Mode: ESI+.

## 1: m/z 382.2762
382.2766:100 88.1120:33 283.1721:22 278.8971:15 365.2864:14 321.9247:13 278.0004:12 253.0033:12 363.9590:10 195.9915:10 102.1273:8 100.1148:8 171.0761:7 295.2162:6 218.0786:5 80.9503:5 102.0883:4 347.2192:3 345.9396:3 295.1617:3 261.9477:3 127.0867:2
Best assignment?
Low-mass fragments fit 102.1273 C6H16N+, 88.1120 C5H14N+. No formula scored well. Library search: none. tR 12.7 min.

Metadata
Organism or sample type: Rattus norvegicus
Material: isolated skeletal muscle mitochondria (gastrocnemius)
Strain: high capacity runner (HCR)
Method: positive mode
Treatment: rest (no exercise)
Title: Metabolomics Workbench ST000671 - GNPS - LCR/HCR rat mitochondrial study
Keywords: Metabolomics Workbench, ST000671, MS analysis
